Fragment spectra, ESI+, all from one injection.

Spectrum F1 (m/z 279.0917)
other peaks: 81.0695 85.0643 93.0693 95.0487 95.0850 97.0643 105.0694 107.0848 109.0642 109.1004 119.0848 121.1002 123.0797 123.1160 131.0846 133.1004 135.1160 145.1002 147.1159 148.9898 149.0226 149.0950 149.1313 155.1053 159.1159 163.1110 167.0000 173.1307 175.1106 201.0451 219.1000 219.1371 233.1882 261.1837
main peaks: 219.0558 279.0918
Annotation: Ion formula probably C18H16OP+. The call may need more than this one scan. tR 8.3 min.

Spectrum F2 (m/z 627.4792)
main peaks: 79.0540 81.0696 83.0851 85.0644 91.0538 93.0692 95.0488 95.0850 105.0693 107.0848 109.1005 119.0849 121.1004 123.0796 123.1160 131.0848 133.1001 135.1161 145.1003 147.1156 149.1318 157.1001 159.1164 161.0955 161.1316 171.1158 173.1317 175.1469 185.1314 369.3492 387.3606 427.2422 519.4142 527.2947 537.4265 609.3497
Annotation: C36H67O8+; most likely C36H66O8 as [M+H]+. No structure assigned. tR 8.4 min.
Peak formulas, by exact mass: m/z 537.4265 C36H57O3+; m/z 387.3606 C27H47O+; m/z 185.1314 C14H17+; m/z 175.1469 C13H19+; m/z 173.1317 C13H17+; m/z 171.1158 C13H15+; m/z 161.1316 C12H17+; m/z 161.0955 C11H13O+; m/z 159.1164 C12H15+; m/z 157.1001 C12H13+; m/z 149.1318 C11H17+; m/z 147.1156 C11H15+; m/z 145.1003 C11H13+; m/z 135.1161 C10H15+; m/z 133.1001 C10H13+; m/z 131.0848 C10H11+; m/z 123.1160 C9H15+; m/z 123.0796 C8H11O+; m/z 121.1004 C9H13+; m/z 119.0849 C9H11+; m/z 109.1005 C8H13+; m/z 107.0848 C8H11+; m/z 105.0693 C8H9+; m/z 95.0850 C7H11+; m/z 95.0488 C6H7O+; m/z 93.0692 C7H9+; m/z 91.0538 C7H7+; m/z 85.0644 C5H9O+; m/z 83.0851 C6H11+; m/z 81.0696 C6H9+; m/z 79.0540 C6H7+

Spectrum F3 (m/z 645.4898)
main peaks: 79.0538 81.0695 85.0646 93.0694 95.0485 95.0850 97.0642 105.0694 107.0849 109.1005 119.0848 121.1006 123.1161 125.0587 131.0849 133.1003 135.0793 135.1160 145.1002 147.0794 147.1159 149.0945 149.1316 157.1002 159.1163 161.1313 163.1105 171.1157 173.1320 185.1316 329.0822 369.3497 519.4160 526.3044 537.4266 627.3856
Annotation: Ion formula probably C36H69O9+. This ion alone may not settle the call. tR 8.4 min.
Peak formulas, by exact mass: m/z 185.1316 C14H17+; m/z 173.1320 C13H17+; m/z 171.1157 C13H15+; m/z 163.1105 C11H15O+; m/z 161.1313 C12H17+; m/z 159.1163 C12H15+; m/z 157.1002 C12H13+; m/z 149.1316 C11H17+; m/z 149.0945 C10H13O+; m/z 147.1159 C11H15+; m/z 147.0794 C10H11O+; m/z 145.1002 C11H13+; m/z 135.1160 C10H15+; m/z 135.0793 C9H11O+; m/z 133.1003 C10H13+; m/z 131.0849 C10H11+; m/z 125.0587 C7H9O2+; m/z 123.1161 C9H15+; m/z 121.1006 C9H13+; m/z 119.0848 C9H11+; m/z 109.1005 C8H13+; m/z 107.0849 C8H11+; m/z 105.0694 C8H9+; m/z 97.0642 C6H9O+; m/z 95.0850 C7H11+; m/z 95.0485 C6H7O+; m/z 93.0694 C7H9+; m/z 85.0646 C5H9O+; m/z 81.0695 C6H9+; m/z 79.0538 C6H7+

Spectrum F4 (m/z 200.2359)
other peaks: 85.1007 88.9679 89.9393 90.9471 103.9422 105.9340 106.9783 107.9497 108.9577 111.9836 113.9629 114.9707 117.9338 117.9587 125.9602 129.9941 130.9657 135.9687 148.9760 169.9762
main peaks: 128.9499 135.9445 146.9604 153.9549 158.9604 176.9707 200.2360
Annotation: Ion formula probably C13H30N+. The call may need more than this one scan. Much of the strong signal is not assigned to this ion. tR 8.4 min.

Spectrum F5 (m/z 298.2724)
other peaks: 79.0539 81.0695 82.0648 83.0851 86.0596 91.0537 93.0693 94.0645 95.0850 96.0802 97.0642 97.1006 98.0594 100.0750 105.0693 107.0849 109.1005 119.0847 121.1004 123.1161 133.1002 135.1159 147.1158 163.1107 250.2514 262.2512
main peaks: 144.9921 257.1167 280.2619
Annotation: C18H36NO2+; most likely C18H35NO2 as [M+H]+. No structure assigned. Much of the strong signal is not assigned to this ion. tR 8.4 min.

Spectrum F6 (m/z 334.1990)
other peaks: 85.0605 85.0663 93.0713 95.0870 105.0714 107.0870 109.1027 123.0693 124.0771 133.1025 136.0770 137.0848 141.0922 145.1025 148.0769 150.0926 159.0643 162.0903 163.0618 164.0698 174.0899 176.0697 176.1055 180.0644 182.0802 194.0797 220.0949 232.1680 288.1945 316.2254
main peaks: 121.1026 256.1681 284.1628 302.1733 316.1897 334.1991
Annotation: C19H28NO4+; most likely C19H27NO4 as [M+H]+. No structure assigned. tR 8.5 min.
Peak formulas, by exact mass: m/z 334.1991 precursor; m/z 302.1733 C18H24NO3+; m/z 284.1628 C18H22NO2+; m/z 256.1681 C17H22NO+; m/z 232.1680 C15H22NO+; m/z 176.1055 C11H14NO+; m/z 176.0697 C10H10NO2+; m/z 162.0903 C10H12NO+; m/z 159.0643 C7H11O4+

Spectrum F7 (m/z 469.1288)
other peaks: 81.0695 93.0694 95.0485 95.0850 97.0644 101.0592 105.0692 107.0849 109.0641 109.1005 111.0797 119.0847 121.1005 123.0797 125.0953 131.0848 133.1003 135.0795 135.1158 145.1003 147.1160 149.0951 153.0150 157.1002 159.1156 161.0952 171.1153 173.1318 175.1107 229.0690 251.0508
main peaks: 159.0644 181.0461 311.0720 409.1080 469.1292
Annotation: C19H26NaO12+; most likely C19H26O12 as [M+Na]+. No structure assigned. This scan alone may not settle the call. tR 8.5 min.
Peak formulas, by exact mass: m/z 469.1292 precursor; m/z 409.1080 C17H22NaO10+; m/z 311.0720 C12H16NaO8+; m/z 251.0508 C10H12NaO6+; m/z 229.0690 C10H13O6+; m/z 181.0461 C7H10NaO4+; m/z 175.1107 C12H15O+; m/z 173.1318 C13H17+; m/z 171.1153 C13H15+; m/z 161.0952 C11H13O+; m/z 159.1156 C12H15+; m/z 159.0644 C7H11O4+; m/z 157.1002 C12H13+; m/z 153.0150 C5H6NaO4+; m/z 149.0951 C10H13O+; m/z 147.1160 C11H15+; m/z 145.1003 C11H13+; m/z 135.1158 C10H15+; m/z 135.0795 C9H11O+; m/z 133.1003 C10H13+; m/z 131.0848 C10H11+; m/z 125.0953 C8H13O+; m/z 123.0797 C8H11O+; m/z 121.1005 C9H13+; m/z 119.0847 C9H11+; m/z 111.0797 C7H11O+; m/z 109.1005 C8H13+; m/z 109.0641 C7H9O+; m/z 107.0849 C8H11+; m/z 105.0692 C8H9+; m/z 101.0592 C5H9O2+; m/z 97.0644 C6H9O+; m/z 95.0850 C7H11+; m/z 95.0485 C6H7O+; m/z 93.0694 C7H9+; m/z 81.0695 C6H9+

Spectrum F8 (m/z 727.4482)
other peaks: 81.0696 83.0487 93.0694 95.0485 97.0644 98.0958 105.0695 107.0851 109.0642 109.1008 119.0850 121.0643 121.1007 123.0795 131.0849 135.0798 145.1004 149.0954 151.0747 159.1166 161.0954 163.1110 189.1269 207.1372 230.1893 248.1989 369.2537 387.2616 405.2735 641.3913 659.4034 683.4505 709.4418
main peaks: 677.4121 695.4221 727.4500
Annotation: Mass differences fit CH4O to 695.4221. Low-mass fragments fit 98.0958 C6H12N+. tR 8.6 min.

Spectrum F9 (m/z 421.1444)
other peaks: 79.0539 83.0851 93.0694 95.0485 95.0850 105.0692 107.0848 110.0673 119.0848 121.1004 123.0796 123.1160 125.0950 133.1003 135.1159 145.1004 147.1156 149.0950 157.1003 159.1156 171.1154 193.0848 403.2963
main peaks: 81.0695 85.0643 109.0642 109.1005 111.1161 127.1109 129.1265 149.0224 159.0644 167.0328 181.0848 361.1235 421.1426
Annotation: C19H26NaO9+; most likely C19H26O9 as [M+Na]+. No structure assigned. tR 8.6 min.
Peak formulas, by exact mass: m/z 421.1426 precursor; m/z 361.1235 C17H22NaO7+; m/z 193.0848 C11H13O3+; m/z 181.0848 C10H13O3+; m/z 171.1154 C13H15+; m/z 167.0328 C8H7O4+; m/z 159.1156 C12H15+; m/z 159.0644 C7H11O4+; m/z 157.1003 C12H13+; m/z 149.0950 C10H13O+; m/z 149.0224 C8H5O3+; m/z 147.1156 C11H15+; m/z 145.1004 C11H13+; m/z 135.1159 C10H15+; m/z 133.1003 C10H13+; m/z 129.1265 C8H17O+; m/z 127.1109 C8H15O+; m/z 125.0950 C8H13O+; m/z 123.1160 C9H15+; m/z 123.0796 C8H11O+; m/z 121.1004 C9H13+; m/z 119.0848 C9H11+; m/z 111.1161 C8H15+; m/z 109.1005 C8H13+; m/z 109.0642 C7H9O+; m/z 107.0848 C8H11+; m/z 105.0692 C8H9+; m/z 95.0850 C7H11+; m/z 95.0485 C6H7O+; m/z 93.0694 C7H9+; m/z 85.0643 C5H9O+; m/z 83.0851 C6H11+; m/z 81.0695 C6H9+; m/z 79.0539 C6H7+

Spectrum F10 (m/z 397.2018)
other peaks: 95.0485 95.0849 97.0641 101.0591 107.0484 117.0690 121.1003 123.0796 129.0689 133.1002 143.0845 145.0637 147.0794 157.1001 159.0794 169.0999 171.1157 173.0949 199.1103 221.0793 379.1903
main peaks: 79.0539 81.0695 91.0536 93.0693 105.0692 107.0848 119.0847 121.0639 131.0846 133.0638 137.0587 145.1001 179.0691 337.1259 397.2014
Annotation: Mass differences fit H2O to 379.1903. Candidate ion formulas, none certain: C21H33O5S+ (score 0.91, explains 96%). Top candidate: [M+H]+ of C21H32O5S. Under C21H33O5S+: fragments: 379.1903 C21H31O4S+, 221.0793 C12H13O4+, 199.1103 C14H15O+, 179.0691 C10H11O3+, 173.0949 C12H13O+, 171.1157 C13H15+, 169.0999 C13H13+, 159.0794 C11H11O+, 157.1001 C12H13+, 147.0794 C10H11O+, 145.1001 C11H13+, 145.0637 C10H9O+, 143.0845 C11H11+, 137.0587 C8H9O2+, 133.1002 C10H13+, 133.0638 C9H9O+, 131.0846 C10H11+, 129.0689 C10H9+, 123.0796 C8H11O+, 121.1003 C9H13+, 121.0639 C8H9O+, 119.0847 C9H11+, 117.0690 C9H9+, 107.0848 C8H11+, 107.0484 C7H7O+, 105.0692 C8H9+, 101.0591 C5H9O2+, 97.0641 C6H9O+, 95.0849 C7H11+, 95.0485 C6H7O+, 93.0693 C7H9+, 91.0536 C7H7+, 81.0695 C6H9+, 79.0539 C6H7+. tR 8.6 min.

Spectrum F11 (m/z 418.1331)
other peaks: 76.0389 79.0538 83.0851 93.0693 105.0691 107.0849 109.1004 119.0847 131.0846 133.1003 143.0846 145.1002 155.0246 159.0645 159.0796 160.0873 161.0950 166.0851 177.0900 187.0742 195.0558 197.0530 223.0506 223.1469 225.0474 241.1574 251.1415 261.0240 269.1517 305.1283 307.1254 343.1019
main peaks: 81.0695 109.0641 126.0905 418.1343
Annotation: Low-mass fragments fit 166.0851 C9H12NO2+, 133.1003 C10H13+, 126.0905 C7H12NO+, 109.0641 C7H9O+, 81.0695 C6H9+, 79.0538 C6H7+. tR 8.6 min.

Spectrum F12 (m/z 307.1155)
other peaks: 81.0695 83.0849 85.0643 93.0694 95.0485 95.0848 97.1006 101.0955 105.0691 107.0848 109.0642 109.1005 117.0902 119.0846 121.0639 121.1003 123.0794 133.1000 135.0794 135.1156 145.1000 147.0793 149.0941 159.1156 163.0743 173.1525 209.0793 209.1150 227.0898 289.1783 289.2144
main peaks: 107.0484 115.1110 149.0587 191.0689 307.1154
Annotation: Ion formula probably C16H19O6+. tR 8.7 min.
Peak formulas, by exact mass: m/z 307.1154 precursor; m/z 209.0793 C11H13O4+; m/z 191.0689 C11H11O3+; m/z 149.0587 C9H9O2+; m/z 121.0639 C8H9O+; m/z 117.0902 C6H13O2+; m/z 107.0484 C7H7O+

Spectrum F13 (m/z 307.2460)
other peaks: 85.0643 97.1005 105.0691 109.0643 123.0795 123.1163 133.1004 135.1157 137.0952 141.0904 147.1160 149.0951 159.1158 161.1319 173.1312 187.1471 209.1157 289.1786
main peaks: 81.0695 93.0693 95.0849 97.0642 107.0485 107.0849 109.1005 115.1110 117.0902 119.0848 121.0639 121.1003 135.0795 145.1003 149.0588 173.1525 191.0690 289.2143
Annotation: C16H35O5+; most likely C16H34O5 as [M+H]+. No structure assigned. tR 8.7 min.
Possible structures for C16H34O5 [M+H]+ (probability): CCCCOCC(C)OCC(C)OCC(C)OCC(C)O 0.10; 2-[2-[2-(2-butoxypropoxy)propoxy]propoxy]propan-1-ol, CCCCOC(C)COC(C)COC(C)COC(C)CO 0.04; none of these 0.86
Peak formulas, by exact mass: m/z 173.1525 C10H21O2+; m/z 161.1319 C12H17+; m/z 159.1158 C12H15+; m/z 149.0951 C10H13O+; m/z 147.1160 C11H15+; m/z 145.1003 C11H13+; m/z 141.0904 C8H13O2+; m/z 137.0952 C9H13O+; m/z 135.1157 C10H15+; m/z 135.0795 C9H11O+; m/z 133.1004 C10H13+; m/z 123.1163 C9H15+; m/z 123.0795 C8H11O+; m/z 121.1003 C9H13+; m/z 121.0639 C8H9O+; m/z 119.0848 C9H11+; m/z 117.0902 C6H13O2+; m/z 115.1110 C7H15O+; m/z 109.1005 C8H13+; m/z 109.0643 C7H9O+; m/z 107.0849 C8H11+; m/z 107.0485 C7H7O+; m/z 105.0691 C8H9+; m/z 97.1005 C7H13+; m/z 97.0642 C6H9O+; m/z 95.0849 C7H11+; m/z 93.0693 C7H9+; m/z 85.0643 C5H9O+; m/z 81.0695 C6H9+

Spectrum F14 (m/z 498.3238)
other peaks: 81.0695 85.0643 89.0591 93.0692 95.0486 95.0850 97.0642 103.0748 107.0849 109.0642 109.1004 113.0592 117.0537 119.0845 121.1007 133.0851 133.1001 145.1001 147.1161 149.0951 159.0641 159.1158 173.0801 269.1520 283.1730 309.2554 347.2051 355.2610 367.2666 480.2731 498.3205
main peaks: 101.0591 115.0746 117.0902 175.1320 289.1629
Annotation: C23H48NO10+; most likely C23H44O10 as [M+NH4]+. No structure assigned. tR 8.8 min.
Peak formulas, by exact mass: m/z 498.3205 precursor; m/z 283.1730 C12H27O7+; m/z 269.1520 C18H21O2+; m/z 175.1320 C9H19O3+; m/z 173.0801 C8H13O4+; m/z 159.1158 C12H15+; m/z 159.0641 C7H11O4+; m/z 145.1001 C11H13+; m/z 133.0851 C6H13O3+; m/z 121.1007 C9H13+; m/z 119.0845 C9H11+; m/z 117.0902 C6H13O2+; m/z 117.0537 C5H9O3+; m/z 115.0746 C6H11O2+; m/z 113.0592 C6H9O2+; m/z 109.1004 C8H13+; m/z 107.0849 C8H11+; m/z 103.0748 C5H11O2+; m/z 101.0591 C5H9O2+; m/z 97.0642 C6H9O+; m/z 95.0850 C7H11+; m/z 93.0692 C7H9+; m/z 89.0591 C4H9O2+; m/z 85.0643 C5H9O+; m/z 81.0695 C6H9+

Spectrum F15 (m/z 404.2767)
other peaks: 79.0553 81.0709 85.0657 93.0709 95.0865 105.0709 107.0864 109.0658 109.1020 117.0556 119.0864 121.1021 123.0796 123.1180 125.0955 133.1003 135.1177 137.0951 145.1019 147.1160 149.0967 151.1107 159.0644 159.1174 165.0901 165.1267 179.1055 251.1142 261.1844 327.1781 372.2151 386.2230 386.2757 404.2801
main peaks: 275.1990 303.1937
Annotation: C24H38NO4+; most likely C24H37NO4 as [M+H]+. No structure assigned. tR 8.8 min.
Peak formulas, by exact mass: m/z 404.2801 precursor; m/z 303.1937 C19H27O3+; m/z 275.1990 C18H27O2+; m/z 165.0901 C10H13O2+; m/z 159.0644 C7H11O4+; m/z 151.1107 C10H15O+; m/z 147.1160 C11H15+; m/z 137.0951 C9H13O+; m/z 133.1003 C10H13+; m/z 123.0796 C8H11O+; m/z 117.0556 C8H7N+•

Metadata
Source given for the study: environmental samples
Mass spectrometer: Q Exactive
Setting: BEAST 2018 mesocosm experiment
Time: time point A
Bloom: 2
Material: sea spray aerosol
Project: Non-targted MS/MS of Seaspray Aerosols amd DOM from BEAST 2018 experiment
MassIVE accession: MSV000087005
